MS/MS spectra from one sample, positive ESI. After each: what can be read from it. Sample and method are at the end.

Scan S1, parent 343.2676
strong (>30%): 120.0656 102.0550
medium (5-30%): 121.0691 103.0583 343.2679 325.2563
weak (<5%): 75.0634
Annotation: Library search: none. No confident formula. Small ions: 120.0656 C4H10NO3+, 102.0550 C4H8NO2+. Retention 4.3 min.

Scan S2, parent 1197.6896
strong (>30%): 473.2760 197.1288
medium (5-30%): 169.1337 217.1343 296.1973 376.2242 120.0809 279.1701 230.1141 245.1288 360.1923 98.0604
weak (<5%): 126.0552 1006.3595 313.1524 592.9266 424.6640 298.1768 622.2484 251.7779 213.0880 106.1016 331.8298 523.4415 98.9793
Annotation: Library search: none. No confident formula. Small ions: 169.1337 C9H17N2O+, 120.0809 C8H10N+, 98.0604 C5H8NO+. Retention 3.4 min.

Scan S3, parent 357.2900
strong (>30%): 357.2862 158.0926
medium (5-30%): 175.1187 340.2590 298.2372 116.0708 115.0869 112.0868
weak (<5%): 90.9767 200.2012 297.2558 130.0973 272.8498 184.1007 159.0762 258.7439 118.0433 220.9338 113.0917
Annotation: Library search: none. No confident formula. Small ions: 130.0973 C5H12N3O+, 116.0708 C5H10NO2+, 115.0869 C5H11N2O+, 112.0868 C5H10N3+. Retention 4.2 min.

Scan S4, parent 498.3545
strong (>30%): 115.0866 [C5H11N2O+]
medium (5-30%): 102.0549 [C4H8NO2+] 84.0445 [C4H6NO+] 254.2479 [C16H32NO+] 384.2743 [C21H38NO5+]
weak (<5%): 237.2211 [C16H29O+] 356.2792 [C20H38NO4+] 226.1190 [C10H16N3O3+]
Annotation: Likely formula C26H47N3O6 ([M+H]+, ion C26H48N3O6+). (p = 0.80). Retention 5.1 min.

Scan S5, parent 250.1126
strong (>30%): 182.0497 [C6H8N5S+] 250.1123 [C11H16N5S+ (precursor)]
medium (5-30%): 194.0496 [C7H8N5S+]
weak (<5%): 134.0461 [C5H4N5+]
Annotation: [M+H]+ of C11H15N5S; best candidate, uncertain: N-(3-methylbut-2-enyl)-2-methylsulfanyl-7H-purin-6-amine, CSc1nc(NCC=C(C)C)c2[nH]cnc2n1. (p = 0.61). Retention 3.6 min.
Chance of each structure for C11H15N5S [M+H]+: N-(3-methylbut-2-enyl)-2-methylsulfanyl-7H-purin-6-amine, CSc1nc(NCC=C(C)C)c2[nH]cnc2n1 (61%); none of these (39%)

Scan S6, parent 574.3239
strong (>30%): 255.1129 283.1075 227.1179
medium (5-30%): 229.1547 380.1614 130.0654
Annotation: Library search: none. No confident formula. Small ions: 130.0654 C9H8N+. Retention 3.5 min.

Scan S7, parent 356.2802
strong (>30%): 120.0655 [C4H10NO3+] 102.0550 [C4H8NO2+]
medium (5-30%): 106.0498 [C3H8NO3+] 356.2808 [C20H38NO4+ (precursor)]
weak (<5%): 338.2689
Annotation: Likely the lipid FA 17:1 amide of serine (C20H37NO4, [M+H]+). (p = 0.79). Retention 4.6 min.

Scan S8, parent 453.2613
strong (>30%): 299.2578 [C18H35O3+] 155.0107 [C3H8O5P+]
medium (5-30%): 95.0855 [C7H11+] 98.9842 [H4O4P+] 81.0700 [C6H9+] 435.2521 [C21H40O7P+] 109.1015 [C8H13+] 85.1014 [C6H13+]
weak (<5%): 123.1168 [C9H15+] 83.0857 [C6H11+] 97.1018
Annotation: Tentative composition C21H42O8P+. (p = 0.70). Retention 4.9 min.

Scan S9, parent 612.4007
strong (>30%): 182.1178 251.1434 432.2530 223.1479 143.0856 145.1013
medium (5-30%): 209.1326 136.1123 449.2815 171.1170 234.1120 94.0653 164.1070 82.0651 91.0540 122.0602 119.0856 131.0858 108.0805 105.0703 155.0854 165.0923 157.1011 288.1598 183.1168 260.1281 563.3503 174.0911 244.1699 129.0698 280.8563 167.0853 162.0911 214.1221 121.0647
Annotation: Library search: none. Tentative formulas, best first: C33H59NO7P+ 0.26; C35H54N3O6+ 0.11. Small ions: 171.1170 C13H15+, 164.1070 C10H14NO+, 157.1011 C12H13+, 155.0854 C12H11+, 145.1013 C11H13+, 143.0856 C11H11+, 136.1123 C9H14N+, 131.0858 C10H11+, 129.0698 C10H9+, 122.0602 C7H8NO+, 121.0647 C8H9O+, 119.0856 C9H11+, 108.0805 C7H10N+, 105.0703 C8H9+, 94.0653 C6H8N+, 91.0540 C7H7+, 82.0651 C5H8N+. Retention 4.8 min.

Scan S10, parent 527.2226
strong (>30%): 527.2219 [C22H36N2NaO11+ (precursor)]
medium (5-30%): 285.0579 [C10H14NaO8+] 301.0525 215.1395 [C10H19N2O3+] 267.0483 [C10H12NaO7+] 141.0522 [C5H10NaO3+] 396.2307 313.1735 [C13H26N2NaO5+] 171.0921 [C11H11N2+]
weak (<5%): 257.0634 [C9H14NaO7+] 227.1540 [C15H19N2+] 181.0976 [C9H13N2O2+] 172.0954 86.0968 [C5H12N+] 141.0161 [C4H6NaO4+] 312.1699 303.0694 [C10H16NaO9+] 167.0315 [C6H8NaO4+] 216.1428 414.2221 228.1573 241.0317 [C8H10NaO7+] 185.0430 [C6H10NaO5+] 158.0845 144.0810 [C10H10N+] 284.1752 79.0159 [C3H4NaO+] 244.8079 395.2295 267.1501 [C17H19N2O+] 285.1779 [C12H26N2NaO4+] 402.6783 200.0919 [C9H14NO4+] 141.9337 104.8809
Annotation: Likely formula C22H36N2O11 ([M+Na]+, ion C22H36N2NaO11+). This ion alone may not settle the call. (p = 0.81). Retention 3.2 min.

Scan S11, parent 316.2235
strong (>30%): 239.1391 [C12H19N2O3+] 211.1443 [C11H19N2O2+]
medium (5-30%): 271.1655 [C13H23N2O4+] 197.0922
weak (<5%): 169.0970 [C8H13N2O2+]
Annotation: Tentative composition C15H30N3O4+. (p = 0.53). Retention 4.3 min.

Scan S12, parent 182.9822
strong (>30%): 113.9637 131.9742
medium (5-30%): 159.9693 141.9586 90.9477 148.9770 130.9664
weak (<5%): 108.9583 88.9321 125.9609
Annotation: Reads as inorganic or metal-containing ion. (p = 0.80). Retention 5.1 min.

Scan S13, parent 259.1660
strong (>30%): 213.1600 [C11H21N2O2+]
medium (5-30%): 157.0974 [C7H13N2O2+] 86.0966 [C5H12N+] 145.0972 [C6H13N2O2+] 146.0813 [C6H12NO3+]
Annotation: Tentatively CC(C)CC(=NO)C(=O)NC(CC(C)C)C(=O)O or a related isomer (C12H22N2O4, [M+H]+). Class: Carboxylic acids and derivatives. (p = 0.59). Retention 3.9 min.
Chance of each structure for C12H22N2O4 [M+H]+: CC(C)CC(=NO)C(=O)NC(CC(C)C)C(=O)O (59%); CCC(C)C(NC(=O)C(CC(C)C)=NO)C(=O)O (in silico) (4%); none of these (37%)

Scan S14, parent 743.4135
strong (>30%): 182.1180 [C10H16NO2+] 251.1432 [C18H19O+] 432.2557
medium (5-30%): 136.1121 [C9H14N+] 145.1013 [C11H13+] 223.1488 [C17H19+] 119.0856 [C9H11+] 563.3505 269.1548 [C18H21O2+] 184.1329 [C10H18NO2+] 164.1076 [C10H14NO+] 105.0700 [C8H9+] 157.1016 [C12H13+] 143.0859 [C11H11+] 209.1328 [C16H17+] 449.2790 [C28H37N2O3+] 147.1167 [C11H15+] 171.1168 [C13H15+] 133.1019 [C10H13+] 181.1009 [C14H13+] 268.1703 [C18H22NO+] 233.1326 [C18H17+] 131.0853 [C10H11+] 234.1131 [C13H16NO3+] 260.1293 [C15H18NO3+] 241.1597 [C17H21O+] 159.1175 [C12H15+] 195.1165 [C15H15+] 173.1324 [C13H17+] 93.0699 [C7H9+] 140.0710 [C7H10NO2+] 162.0915 [C10H12NO+] 298.7284 122.0598 [C7H8NO+]
weak (<5%): 551.5385 240.1409
Annotation: Tentatively CC(C=CC=CC=CCNC(=O)C(CC(C)C)OC1OC(CO)C(O)C(O)C1O)=CC=CC=C(C)C(O)CC(=O)NC(C)=CC=CC=CC(C)C(=O)O or a related isomer (C40H58N2O11, [M+H]+). (p = 0.52). Retention 4.2 min.
Chance of each structure for C40H58N2O11 [M+H]+: CC(C=CC=CC=CCNC(=O)C(CC(C)C)OC1OC(CO)C(O)C(O)C1O)=CC=CC=C(C)C(O)CC(=O)NC(C)=CC=CC=CC(C)C(=O)O (35%); CC(C=CC=CC=CCNC(=O)C(O)CC(C)C)=CC=CC=C(C)C(O)CC(=O)NC(C)=CC=CC=CC(C)C(=O)OC1OC(CO)C(O)C(O)C1O (8%); none of these (57%)

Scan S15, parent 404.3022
strong (>30%): 120.0656 [C4H10NO3+] 102.0551 [C4H8NO2+]
medium (5-30%): 368.2802 [C21H38NO4+] 350.2698 [C21H36NO3+]
weak (<5%): 95.0854 [C7H11+] 312.2162
Annotation: Likely formula C21H41NO6 ([M+H]+, ion C21H42NO6+). (p = 0.87). Retention 3.9 min.

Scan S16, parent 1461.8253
strong (>30%): 115.0866 [C5H11N2O+] 226.1191 [C10H16N3O3+] 86.0965 [C5H12N+] 136.0758 [C8H10NO+] 84.0445 [C4H6NO+] 198.1242 [C9H16N3O2+]
medium (5-30%): 102.0552 [C4H8NO2+] 249.1603 [C14H21N2O2+] 141.1028 [C7H13N2O+] 96.0805 [C6H10N+] 101.0707 [C4H9N2O+] 1154.6395 371.1497 264.1348 [C13H18N3O3+] 247.1074 [C13H15N2O3+] 243.1124 [C14H15N2O2+] 1137.4489 [C50H65N12O19+] 378.8655 113.8991 141.9495 78.9614
Annotation: Tentatively CCC(C)C1NC(=O)C(Cc2ccc(O)cc2)NC(=O)C(CCC(N)=O)NC(=O)C2CCCN2C(=O)C(C(C)C)NC(=O)C(CCC(=O)O)NC(=O)C(C(C)O)NC(=O)C(NC(=O)C(CCCN)NC(=O)C(CCC(=O)O)NC(=O)CCCCCCCCCCCC(C)C)Cc2ccc(cc2)OC1=O or a related isomer (C73H112N12O19, [M+H]+). (p = 0.52). Retention 5.1 min.

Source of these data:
Listed for the study as a whole: Pseudomonas, Bacillus
Instrument: Q Exactive
Sample metadata: time: 72 hours
Data set: Pseud Bac timecourse
